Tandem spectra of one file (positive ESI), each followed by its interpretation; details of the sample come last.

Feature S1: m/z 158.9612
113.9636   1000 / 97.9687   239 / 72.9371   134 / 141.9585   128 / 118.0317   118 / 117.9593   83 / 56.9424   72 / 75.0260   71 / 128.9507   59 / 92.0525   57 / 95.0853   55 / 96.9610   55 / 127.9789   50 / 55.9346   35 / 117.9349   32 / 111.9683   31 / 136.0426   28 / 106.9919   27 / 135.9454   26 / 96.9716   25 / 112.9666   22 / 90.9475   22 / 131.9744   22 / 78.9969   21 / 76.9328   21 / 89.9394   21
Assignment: Reads as inorganic or metal-containing ion. RT = 169 s

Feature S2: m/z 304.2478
111.1167   1000 (C8H15+) / 69.0698   942 (C5H9+) / 286.2191   494 / 208.8826   110 / 75.0258   93 / 235.8691   89 / 123.0435   82 (C7H7O2+) / 289.7505   63 / 261.2729   62 / 190.8718   53 / 287.2234   53 / 199.1686   53 (C12H23O2+) / 260.3082   50 / 149.0596   48 / 197.8091   45
Assignment: Tentatively 2,2,4-Trimethyl-1,3-pentadienol diisobutyrate, CC(C)C(=O)OCC(C)(C)C(OC(=O)C(C)C)C(C)C (C16H30O4, [M+NH4]+). RT = 169 s.
Ranked candidates for C16H30O4 [M+NH4]+: 2,2,4-Trimethyl-1,3-pentadienol diisobutyrate, CC(C)C(=O)OCC(C)(C)C(OC(=O)C(C)C)C(C)C 0.65; none of these 0.35

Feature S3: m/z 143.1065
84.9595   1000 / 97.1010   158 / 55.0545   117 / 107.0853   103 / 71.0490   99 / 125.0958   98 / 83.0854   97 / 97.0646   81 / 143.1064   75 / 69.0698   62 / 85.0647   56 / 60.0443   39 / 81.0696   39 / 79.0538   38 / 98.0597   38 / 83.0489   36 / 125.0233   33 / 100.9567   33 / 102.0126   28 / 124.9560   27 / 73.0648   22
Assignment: C8H15O2+; most likely C8H14O2 as [M+H]+. No structure assigned. Some main peaks are unassigned, so the spectrum may be mixed. RT = 170 s

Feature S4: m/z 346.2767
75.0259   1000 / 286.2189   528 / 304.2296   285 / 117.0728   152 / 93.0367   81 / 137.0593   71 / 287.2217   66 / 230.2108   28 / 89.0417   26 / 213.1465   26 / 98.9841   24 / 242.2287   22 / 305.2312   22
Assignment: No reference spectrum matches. Candidate ion formulas, none certain: C19H40NO2S+ (76% of fragment height). Mass differences fit C3H6 to 304.2296. RT = 170 s

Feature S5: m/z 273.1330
137.0597   1000 (C8H9O2+) / 163.0752   132 (C10H11O2+) / 123.0437   87 (C7H7O2+) / 215.8951   75
Assignment: C13H21O6+; most likely C13H20O6 as [M+H]+. No structure assigned. RT = 170 s.
Ranked candidates for C13H20O6 [M+H]+: Syringolide 1, CCCCCC1(O)OC2C(O)COC23COC(=O)C13 0.13; COc1cc(CC(O)COCC(O)CO)ccc1O 0.03; COC(=O)C=CCCC1OC2OC(C)(C)OC2C1O 0.03; none of these 0.81

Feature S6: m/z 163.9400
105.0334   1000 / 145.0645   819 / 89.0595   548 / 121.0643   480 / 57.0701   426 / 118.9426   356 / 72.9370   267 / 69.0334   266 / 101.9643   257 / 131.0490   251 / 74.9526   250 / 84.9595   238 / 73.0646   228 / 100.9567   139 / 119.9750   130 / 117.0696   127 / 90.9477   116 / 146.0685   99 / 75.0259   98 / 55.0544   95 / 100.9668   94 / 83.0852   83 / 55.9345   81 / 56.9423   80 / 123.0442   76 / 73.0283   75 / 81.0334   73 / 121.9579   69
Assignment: Reads as inorganic or metal-containing ion. RT = 171 s

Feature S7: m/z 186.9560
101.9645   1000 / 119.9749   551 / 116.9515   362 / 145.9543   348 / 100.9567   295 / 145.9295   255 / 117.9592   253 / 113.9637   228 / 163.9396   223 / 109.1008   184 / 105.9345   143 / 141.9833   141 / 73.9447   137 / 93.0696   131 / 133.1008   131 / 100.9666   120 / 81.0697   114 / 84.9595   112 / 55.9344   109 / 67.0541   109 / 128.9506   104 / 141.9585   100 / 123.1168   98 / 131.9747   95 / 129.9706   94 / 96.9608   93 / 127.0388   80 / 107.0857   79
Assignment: Reads as inorganic or metal-containing ion. RT = 172 s

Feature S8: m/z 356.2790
161.0957   1000 (C11H13O+) / 249.1845   936 / 177.0905   390 (C11H13O2+) / 176.1193   337 (C12H16O+•) / 118.0776   179 (C9H10+•) / 250.1887   71 / 160.1250   60 / 175.1117   37 / 162.0990   29 / 178.0941   28 / 133.0652   27 / 159.1175   21 / 352.8424   20
Assignment: Tentatively 1,4-bis(2-tert-butylperoxypropan-2-yl)benzene, CC(C)(C)OOC(C)(C)c1ccc(C(C)(C)OOC(C)(C)C)cc1 (C20H34O4, [M+NH4]+). RT = 174 s.
Ranked candidates for C20H34O4 [M+NH4]+: 1,4-bis(2-tert-butylperoxypropan-2-yl)benzene, CC(C)(C)OOC(C)(C)c1ccc(C(C)(C)OOC(C)(C)C)cc1 0.57; none of these 0.43

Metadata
The study covers: Aspergillaceae sp., Meruliaceae sp.
Instrument: Q Exactive Plus
Extract: 50/50 methanol/water
Material: unwetted wood shavings
Dataset: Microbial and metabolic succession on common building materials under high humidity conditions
Tags: metabolomics, built environment, wood
Accession: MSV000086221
